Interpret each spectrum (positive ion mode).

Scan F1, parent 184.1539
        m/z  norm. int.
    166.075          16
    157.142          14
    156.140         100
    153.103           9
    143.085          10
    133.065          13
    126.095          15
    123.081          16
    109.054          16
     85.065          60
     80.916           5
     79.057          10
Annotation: Likely inorganic or metal-containing ion. This scan alone may not settle the call. RT 2.8 min.

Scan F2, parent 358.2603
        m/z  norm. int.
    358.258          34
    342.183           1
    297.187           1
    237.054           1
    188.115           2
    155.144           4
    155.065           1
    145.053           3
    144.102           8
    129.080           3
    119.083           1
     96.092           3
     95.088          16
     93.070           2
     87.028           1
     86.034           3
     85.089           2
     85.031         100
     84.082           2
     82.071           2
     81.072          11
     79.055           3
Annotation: Ion formula C19H36NO5+; adduct and structure open. This scan alone may not settle the call. Some main peaks are unassigned, so the spectrum may be mixed. RT 2.8 min.

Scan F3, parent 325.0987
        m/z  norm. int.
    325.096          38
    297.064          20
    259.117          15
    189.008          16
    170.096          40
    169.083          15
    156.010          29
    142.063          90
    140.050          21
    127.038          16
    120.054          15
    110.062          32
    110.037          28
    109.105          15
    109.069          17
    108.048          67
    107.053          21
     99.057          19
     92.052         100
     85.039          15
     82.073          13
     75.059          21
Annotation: Best ion formula, uncertain: C13H17N4O4S+. RT 2.8 min.
Annotated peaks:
  85.039: C3H5N2O+
  92.052: C3H10NS+
  107.053: C4H11OS+
  108.048: C3H10NOS+
  120.054: C6H6N3+
  127.038: C6H7O3+
  156.010: C6H6NO2S+
  170.096: C12H12N+
  189.008: C4H5N4O3S+
  259.117: C13H15N4O2+
  297.064: C11H13N4O4S+
  325.096: C13H17N4O4S+ precursor
Possible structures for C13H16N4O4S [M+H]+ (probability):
  CCOc1ncnc(NS(=O)(=O)c2ccc(N)cc2)c1OC (0.13)
  other (0.87)

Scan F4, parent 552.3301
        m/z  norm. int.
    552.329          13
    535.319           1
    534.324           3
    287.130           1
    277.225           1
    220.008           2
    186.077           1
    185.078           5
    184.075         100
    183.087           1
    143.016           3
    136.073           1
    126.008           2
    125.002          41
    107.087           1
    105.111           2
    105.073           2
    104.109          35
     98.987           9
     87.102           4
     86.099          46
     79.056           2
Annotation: Tentatively the lipid PC 18:1;O (C26H50NO9P, [M+H]+). RT 2.8 min.
Annotated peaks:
  184.075: C12H10NO+
  552.329: C26H51NO9P+ precursor

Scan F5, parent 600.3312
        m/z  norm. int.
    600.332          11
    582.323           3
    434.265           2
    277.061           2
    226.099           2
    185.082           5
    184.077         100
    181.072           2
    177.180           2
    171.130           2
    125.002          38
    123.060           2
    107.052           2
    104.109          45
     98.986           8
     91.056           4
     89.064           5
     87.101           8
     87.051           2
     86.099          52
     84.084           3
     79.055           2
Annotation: Likely formula C30H50NO9P ([M+H]+, ion C30H51NO9P+). RT 2.9 min.
Annotated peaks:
  98.986: H4O4P+
  104.109: C5H14NO+
  184.077: C12H10NO+
  600.332: C30H51NO9P+ precursor

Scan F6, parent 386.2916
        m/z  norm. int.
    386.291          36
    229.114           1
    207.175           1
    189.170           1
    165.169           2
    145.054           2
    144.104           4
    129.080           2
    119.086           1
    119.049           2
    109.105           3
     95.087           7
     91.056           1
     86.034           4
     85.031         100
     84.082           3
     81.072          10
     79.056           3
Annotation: Best ion formula, uncertain: C21H40NO5+. This scan alone may not settle the call. Some main peaks are unassigned, so the spectrum may be mixed. RT 3.0 min.

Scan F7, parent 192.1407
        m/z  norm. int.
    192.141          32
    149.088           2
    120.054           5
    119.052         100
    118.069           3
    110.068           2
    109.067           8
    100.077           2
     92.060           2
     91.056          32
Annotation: Tentative formulas, best first: C9H22NOS+, score 0.34. RT 3.0 min.

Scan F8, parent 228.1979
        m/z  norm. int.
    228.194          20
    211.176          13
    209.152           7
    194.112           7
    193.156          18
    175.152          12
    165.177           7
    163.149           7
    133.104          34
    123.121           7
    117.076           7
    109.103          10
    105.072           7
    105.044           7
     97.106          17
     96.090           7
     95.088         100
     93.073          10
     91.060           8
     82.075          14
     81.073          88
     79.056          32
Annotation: Ion formula C13H26NO2+; adduct and structure open. This scan alone may not settle the call. Some main peaks are unassigned, so the spectrum may be mixed. RT 3.0 min.

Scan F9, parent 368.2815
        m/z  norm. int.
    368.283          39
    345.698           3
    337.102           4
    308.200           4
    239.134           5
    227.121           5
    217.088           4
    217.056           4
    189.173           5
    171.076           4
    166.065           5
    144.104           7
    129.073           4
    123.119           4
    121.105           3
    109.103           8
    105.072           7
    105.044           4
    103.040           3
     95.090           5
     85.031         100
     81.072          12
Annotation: Ion formula C21H38NO4+; adduct and structure open. This scan alone may not settle the call. Some main peaks are unassigned, so the spectrum may be mixed. RT 3.0 min.

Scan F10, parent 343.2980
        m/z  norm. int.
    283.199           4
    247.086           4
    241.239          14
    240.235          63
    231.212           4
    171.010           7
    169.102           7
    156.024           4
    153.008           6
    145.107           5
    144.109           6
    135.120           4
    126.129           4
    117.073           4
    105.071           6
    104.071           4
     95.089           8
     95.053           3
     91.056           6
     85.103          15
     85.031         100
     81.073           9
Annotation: Best ion formula, uncertain: C19H39N2O3+. Some main peaks are unassigned, so the spectrum may be mixed. RT 3.0 min.

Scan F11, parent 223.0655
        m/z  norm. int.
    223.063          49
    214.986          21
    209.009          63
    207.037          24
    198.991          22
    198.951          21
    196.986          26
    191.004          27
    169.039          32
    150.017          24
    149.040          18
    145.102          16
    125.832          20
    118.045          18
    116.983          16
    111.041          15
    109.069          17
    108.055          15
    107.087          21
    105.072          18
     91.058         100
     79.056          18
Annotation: Best ion formula, uncertain: C9H19S3+. This scan alone may not settle the call. Some main peaks are unassigned, so the spectrum may be mixed. RT 3.1 min.

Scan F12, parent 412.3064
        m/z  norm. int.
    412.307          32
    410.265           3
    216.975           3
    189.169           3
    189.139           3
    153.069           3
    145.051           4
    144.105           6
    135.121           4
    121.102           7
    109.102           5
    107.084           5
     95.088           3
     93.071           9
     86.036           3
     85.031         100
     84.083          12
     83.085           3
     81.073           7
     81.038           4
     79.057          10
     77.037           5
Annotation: Best ion formula, uncertain: C23H42NO5+. This scan alone may not settle the call. Some main peaks are unassigned, so the spectrum may be mixed. RT 3.1 min.

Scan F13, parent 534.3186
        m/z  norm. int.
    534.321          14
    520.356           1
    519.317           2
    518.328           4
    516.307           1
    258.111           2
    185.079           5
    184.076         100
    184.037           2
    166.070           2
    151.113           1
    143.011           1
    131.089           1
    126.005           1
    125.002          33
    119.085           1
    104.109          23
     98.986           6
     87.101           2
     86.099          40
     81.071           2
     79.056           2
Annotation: Probably PC 18:2, C26H48NO8P, as [M+H]+. RT 3.1 min.
Annotated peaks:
  184.076: C12H10NO+
  534.321: C26H49NO8P+ precursor

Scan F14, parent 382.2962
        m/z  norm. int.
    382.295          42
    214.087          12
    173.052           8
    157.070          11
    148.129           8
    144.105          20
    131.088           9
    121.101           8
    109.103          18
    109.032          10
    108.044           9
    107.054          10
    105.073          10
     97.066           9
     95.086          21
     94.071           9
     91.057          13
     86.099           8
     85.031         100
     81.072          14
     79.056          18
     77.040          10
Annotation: Best ion formula, uncertain: C22H40NO4+. Some main peaks are unassigned, so the spectrum may be mixed. RT 3.1 min.

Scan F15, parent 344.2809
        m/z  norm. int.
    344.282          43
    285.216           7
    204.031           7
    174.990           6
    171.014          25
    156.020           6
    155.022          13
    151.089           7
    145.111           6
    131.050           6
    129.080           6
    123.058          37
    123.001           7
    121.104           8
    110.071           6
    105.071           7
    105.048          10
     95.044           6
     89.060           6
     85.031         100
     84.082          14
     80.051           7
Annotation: Ion formula C19H38NO4+; adduct and structure open. This scan alone may not settle the call. Some main peaks are unassigned, so the spectrum may be mixed. RT 3.1 min.

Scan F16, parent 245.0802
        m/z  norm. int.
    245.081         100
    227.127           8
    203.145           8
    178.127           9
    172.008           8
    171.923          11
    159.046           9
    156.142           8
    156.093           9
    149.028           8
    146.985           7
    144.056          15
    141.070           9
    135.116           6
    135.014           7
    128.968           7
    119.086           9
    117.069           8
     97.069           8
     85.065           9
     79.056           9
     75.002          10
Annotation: Ion formula C12H14NaO4+; adduct and structure open. This ion alone may not settle the call. RT 3.1 min.

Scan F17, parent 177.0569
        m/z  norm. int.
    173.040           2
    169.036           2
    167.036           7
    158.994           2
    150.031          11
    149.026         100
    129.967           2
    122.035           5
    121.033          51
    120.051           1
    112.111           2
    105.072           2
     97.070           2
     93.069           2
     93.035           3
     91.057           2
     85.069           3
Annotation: Tentative formulas, best first: C7H13O3S+, score 0.39. Neutral losses: C2H4 to 149.026. RT 3.1 min.

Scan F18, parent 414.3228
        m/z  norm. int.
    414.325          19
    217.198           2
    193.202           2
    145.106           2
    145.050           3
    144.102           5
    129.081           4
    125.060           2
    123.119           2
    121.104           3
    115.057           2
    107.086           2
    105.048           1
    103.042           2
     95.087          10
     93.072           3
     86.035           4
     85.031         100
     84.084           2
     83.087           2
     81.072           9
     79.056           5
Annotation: Ion formula C23H44NO5+; adduct and structure open. This ion alone may not settle the call. Some main peaks are unassigned, so the spectrum may be mixed. RT 3.2 min.

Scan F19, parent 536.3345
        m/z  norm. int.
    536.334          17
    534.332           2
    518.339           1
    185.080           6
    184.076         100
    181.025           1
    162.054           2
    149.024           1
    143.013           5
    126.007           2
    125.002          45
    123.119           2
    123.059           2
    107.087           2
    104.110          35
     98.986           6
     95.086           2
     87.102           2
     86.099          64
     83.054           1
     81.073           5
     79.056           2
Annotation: Likely formula C26H50NO8P ([M+H]+, ion C26H51NO8P+). RT 3.2 min.
Annotated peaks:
  184.076: C12H10NO+

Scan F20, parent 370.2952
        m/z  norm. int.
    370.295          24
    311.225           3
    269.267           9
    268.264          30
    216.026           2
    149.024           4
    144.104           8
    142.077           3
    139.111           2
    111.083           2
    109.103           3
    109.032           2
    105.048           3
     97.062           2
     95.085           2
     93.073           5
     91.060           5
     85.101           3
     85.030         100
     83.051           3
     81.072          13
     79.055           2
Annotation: Ion formula C21H40NO4+; adduct and structure open. This scan alone may not settle the call. Some main peaks are unassigned, so the spectrum may be mixed. RT 3.2 min.

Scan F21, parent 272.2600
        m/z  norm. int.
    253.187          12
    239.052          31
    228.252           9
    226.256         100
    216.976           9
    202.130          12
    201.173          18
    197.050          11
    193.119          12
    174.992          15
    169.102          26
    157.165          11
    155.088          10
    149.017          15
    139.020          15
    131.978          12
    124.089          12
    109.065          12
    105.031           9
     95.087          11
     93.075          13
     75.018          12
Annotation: Best ion formula, uncertain: C16H34NO2+. Some main peaks are unassigned, so the spectrum may be mixed. RT 3.2 min.

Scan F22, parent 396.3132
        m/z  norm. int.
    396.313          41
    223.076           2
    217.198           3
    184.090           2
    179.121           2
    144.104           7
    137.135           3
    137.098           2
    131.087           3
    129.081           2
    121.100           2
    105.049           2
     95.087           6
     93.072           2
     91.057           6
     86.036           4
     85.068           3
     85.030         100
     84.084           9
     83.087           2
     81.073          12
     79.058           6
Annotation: Ion formula C23H42NO4+; adduct and structure open. This scan alone may not settle the call. Some main peaks are unassigned, so the spectrum may be mixed. RT 3.2 min.

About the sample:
Organism: Mus musculus
Acquired on: maXis
Sample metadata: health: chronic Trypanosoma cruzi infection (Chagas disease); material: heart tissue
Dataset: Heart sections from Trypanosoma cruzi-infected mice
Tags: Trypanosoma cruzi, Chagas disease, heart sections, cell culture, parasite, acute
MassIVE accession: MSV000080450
